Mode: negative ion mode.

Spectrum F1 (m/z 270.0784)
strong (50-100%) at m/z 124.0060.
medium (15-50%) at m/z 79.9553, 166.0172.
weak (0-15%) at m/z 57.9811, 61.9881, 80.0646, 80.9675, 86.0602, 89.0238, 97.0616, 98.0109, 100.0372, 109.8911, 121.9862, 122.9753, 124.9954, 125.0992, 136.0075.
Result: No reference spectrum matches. Formula candidates: C12H16NO4S-, score 0.42. It comes off at 4.4 min.

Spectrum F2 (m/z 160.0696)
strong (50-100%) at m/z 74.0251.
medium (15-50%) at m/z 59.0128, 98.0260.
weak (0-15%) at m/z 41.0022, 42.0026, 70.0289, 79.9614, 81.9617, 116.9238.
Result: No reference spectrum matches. Formula: undetermined. It comes off at 4.4 min.

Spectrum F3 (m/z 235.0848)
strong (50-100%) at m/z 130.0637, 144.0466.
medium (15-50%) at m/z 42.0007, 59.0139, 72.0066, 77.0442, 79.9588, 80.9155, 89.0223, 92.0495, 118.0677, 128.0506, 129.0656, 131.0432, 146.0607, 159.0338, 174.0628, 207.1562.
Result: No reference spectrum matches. Formula: undetermined. Low-mass fragments fit 118.0677 C8H8N-, 59.0139 C2H3O2-. It comes off at 4.3 min.

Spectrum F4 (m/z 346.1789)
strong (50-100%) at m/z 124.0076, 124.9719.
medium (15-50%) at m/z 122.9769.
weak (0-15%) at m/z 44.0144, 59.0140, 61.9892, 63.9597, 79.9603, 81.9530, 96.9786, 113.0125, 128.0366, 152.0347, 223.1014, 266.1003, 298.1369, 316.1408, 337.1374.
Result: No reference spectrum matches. Formula candidates: C15H28N3O4S-, score 0.13. Low-mass fragments fit 59.0140 C2H3O2-. It comes off at 4.4 min.

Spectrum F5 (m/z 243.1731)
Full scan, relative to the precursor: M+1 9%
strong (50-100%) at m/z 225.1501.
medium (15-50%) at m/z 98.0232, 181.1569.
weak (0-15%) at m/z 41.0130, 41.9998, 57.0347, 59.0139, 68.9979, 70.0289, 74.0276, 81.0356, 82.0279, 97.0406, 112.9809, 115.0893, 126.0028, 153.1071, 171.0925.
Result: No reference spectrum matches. Formula: undetermined. Low-mass fragments fit 115.0893 C5H11N2O-, 59.0139 C2H3O2-, 57.0347 C3H5O-. It comes off at 4.3 min.

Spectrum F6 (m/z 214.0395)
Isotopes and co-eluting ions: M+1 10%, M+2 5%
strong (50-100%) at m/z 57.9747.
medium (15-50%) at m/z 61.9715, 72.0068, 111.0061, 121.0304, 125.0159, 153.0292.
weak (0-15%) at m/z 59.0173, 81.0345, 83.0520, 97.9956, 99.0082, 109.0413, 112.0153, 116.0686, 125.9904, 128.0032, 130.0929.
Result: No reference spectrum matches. Formula: undetermined. It comes off at 4.4 min.

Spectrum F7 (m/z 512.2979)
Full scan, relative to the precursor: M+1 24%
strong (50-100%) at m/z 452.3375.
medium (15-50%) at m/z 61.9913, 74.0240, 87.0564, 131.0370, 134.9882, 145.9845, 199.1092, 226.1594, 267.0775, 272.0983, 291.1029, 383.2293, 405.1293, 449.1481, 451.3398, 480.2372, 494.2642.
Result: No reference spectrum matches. Formula: undetermined. Low-mass fragments fit 87.0564 C3H7N2O-, 74.0240 C2H4NO2-. Possible markers: 74.0240 (glycinate). It comes off at 4.4 min.

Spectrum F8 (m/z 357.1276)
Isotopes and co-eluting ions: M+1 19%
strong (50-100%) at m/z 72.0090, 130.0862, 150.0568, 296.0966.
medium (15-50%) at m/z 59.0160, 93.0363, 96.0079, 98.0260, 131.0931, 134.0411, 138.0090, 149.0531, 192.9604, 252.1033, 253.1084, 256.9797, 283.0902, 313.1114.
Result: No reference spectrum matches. Formula: undetermined. Low-mass fragments fit 98.0260 C4H4NO2-, 72.0090 C2H2NO2-. It comes off at 4.3 min.

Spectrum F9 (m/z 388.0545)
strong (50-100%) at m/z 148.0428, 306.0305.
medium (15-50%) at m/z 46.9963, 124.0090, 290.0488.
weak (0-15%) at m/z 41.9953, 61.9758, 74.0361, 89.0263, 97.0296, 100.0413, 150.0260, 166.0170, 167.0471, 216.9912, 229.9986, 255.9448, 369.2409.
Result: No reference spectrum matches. Formula candidates: C15H19ClN3O3S2-, score 0.09. Low-mass fragments fit 100.0413 C4H6NO2-. It comes off at 4.4 min.

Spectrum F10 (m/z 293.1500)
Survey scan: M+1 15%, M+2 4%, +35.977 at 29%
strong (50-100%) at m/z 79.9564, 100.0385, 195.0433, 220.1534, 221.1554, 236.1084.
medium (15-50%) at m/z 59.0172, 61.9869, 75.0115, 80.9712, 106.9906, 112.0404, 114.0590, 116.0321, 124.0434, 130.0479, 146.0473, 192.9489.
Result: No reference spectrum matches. Formula: undetermined. It comes off at 4.4 min.

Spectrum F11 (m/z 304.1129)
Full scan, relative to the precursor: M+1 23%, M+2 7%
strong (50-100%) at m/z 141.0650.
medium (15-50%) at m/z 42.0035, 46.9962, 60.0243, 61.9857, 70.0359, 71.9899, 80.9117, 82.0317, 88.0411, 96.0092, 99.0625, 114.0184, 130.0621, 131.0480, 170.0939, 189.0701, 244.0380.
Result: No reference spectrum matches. Formula: undetermined. Low-mass fragments fit 88.0411 C3H6NO2-, 82.0317 C4H4NO-. It comes off at 4.3 min.

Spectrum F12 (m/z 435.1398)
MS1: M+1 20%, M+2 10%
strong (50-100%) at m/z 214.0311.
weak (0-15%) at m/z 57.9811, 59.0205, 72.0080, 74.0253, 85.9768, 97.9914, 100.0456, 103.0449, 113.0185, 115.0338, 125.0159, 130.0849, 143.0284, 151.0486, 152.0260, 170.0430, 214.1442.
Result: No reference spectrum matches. Formula: undetermined. It comes off at 4.4 min.

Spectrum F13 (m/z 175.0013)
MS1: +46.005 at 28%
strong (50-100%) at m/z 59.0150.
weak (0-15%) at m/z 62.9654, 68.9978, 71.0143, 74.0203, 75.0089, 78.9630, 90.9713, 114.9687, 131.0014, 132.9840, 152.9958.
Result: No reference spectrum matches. Formula candidates: C4H4ClN4O2-, score 0.24. It comes off at 4.3 min.

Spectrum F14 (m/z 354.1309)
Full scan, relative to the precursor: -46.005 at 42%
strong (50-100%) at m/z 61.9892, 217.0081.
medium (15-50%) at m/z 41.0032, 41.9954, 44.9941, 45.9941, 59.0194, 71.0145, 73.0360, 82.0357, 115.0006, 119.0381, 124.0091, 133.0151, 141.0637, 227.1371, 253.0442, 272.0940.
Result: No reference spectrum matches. Formula: undetermined. Low-mass fragments fit 71.0145 C3H3O2-, 41.0032 C2HO-. It comes off at 4.4 min.

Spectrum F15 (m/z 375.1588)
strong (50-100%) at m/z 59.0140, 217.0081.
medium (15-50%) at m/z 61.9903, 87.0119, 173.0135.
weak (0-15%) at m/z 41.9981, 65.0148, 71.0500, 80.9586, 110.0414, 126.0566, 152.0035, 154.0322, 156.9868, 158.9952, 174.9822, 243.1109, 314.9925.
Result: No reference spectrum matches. Formula candidates: C16H27N2O6S-, score 0.10. Low-mass fragments fit 59.0140 C2H3O2-. The spectrum may be mixed. It comes off at 4.4 min.

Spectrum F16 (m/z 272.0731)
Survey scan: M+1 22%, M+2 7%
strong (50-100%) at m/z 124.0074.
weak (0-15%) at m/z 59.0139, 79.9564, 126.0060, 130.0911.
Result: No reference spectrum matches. Formula: undetermined. It comes off at 4.4 min.

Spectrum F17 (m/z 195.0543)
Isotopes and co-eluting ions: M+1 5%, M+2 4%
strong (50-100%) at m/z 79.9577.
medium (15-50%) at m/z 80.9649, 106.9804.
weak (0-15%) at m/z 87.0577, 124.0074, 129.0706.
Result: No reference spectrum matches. Formula candidates: C4H11N4O3S-, score 0.13. Low-mass fragments fit 87.0577 C3H7N2O-. It comes off at 4.4 min.

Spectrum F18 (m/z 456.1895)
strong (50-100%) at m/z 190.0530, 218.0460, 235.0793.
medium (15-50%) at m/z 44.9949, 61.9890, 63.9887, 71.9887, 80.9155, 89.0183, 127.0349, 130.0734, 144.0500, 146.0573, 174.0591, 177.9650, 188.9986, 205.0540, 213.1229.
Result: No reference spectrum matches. Formula: undetermined. It comes off at 4.3 min.

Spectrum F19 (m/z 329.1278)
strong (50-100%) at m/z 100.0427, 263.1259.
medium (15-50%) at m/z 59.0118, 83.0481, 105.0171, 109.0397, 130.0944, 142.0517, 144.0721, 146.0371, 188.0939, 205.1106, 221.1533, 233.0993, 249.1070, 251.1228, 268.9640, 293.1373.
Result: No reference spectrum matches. Formula: undetermined. Low-mass fragments fit 100.0427 C4H6NO2-. It comes off at 4.4 min.

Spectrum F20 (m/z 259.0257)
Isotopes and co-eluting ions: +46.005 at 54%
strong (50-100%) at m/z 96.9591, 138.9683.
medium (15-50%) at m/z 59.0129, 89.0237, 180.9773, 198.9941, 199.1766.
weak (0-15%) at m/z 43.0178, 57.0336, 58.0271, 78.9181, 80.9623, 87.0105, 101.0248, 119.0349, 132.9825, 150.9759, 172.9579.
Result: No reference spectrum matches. Formula: undetermined. Low-mass fragments fit 89.0237 C3H5O3-, 87.0105 C3H3O3-, 59.0129 C2H3O2-, 57.0336 C3H5O-, 43.0178 C2H3O-. Possible markers: 89.0237 (lactate). It comes off at 4.4 min.

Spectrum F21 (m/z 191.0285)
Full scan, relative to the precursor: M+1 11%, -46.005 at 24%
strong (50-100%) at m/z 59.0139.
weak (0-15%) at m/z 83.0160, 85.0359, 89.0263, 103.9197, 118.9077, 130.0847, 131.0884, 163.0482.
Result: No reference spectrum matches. Formula candidates: C5H7N2O6-, score 0.38. It comes off at 4.4 min.

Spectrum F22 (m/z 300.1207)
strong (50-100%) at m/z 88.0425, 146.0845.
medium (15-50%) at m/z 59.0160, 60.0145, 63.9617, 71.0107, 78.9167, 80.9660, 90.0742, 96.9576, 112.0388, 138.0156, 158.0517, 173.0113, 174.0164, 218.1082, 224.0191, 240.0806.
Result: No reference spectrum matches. Formula candidates: C10H23NO7P-, score 0.26. Low-mass fragments fit 88.0425 C3H6NO2-. It comes off at 4.3 min.

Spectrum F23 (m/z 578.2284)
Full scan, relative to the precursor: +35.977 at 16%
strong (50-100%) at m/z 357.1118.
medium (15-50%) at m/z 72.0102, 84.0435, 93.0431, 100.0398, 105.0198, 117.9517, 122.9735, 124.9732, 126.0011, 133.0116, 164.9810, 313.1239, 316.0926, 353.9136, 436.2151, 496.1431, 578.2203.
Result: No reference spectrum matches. Formula: undetermined. Low-mass fragments fit 105.0198 C3H5O4-, 72.0102 C2H2NO2-. It comes off at 4.3 min.

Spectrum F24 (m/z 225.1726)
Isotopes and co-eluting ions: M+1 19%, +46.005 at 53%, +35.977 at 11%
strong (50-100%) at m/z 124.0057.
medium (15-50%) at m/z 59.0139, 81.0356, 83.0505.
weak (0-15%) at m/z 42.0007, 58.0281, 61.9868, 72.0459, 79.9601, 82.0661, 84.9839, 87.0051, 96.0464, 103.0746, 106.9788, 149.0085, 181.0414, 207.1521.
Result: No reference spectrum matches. Formula: undetermined. Low-mass fragments fit 72.0459 C3H6NO-. It comes off at 4.3 min.

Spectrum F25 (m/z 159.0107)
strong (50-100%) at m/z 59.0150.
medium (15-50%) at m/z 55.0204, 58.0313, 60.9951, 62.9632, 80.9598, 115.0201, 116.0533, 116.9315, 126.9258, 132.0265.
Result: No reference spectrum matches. Formula candidates: C6H7O3S-, score 0.22. It comes off at 4.4 min.

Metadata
Sample origin: Haliotis discus hannai
Instrument: ABI Sciex 5600 TripleTOF
Run details: treatment: 31 °C acute heat for 3 hours; acclimation: 30 °C for 62 days; material: hepatopancreas; method: negative ion mode, HILIC; chromatography: HILIC; Acquity UPLC BEH Amide (100 x 2.1mm, 1.7µm); heat exposure: group H exposure to 31°C for 3hours
Data set: Metabolomics Adaptation of Juvenile Pacific Abalone Haliotis discus hannai to Heat Stress
Repository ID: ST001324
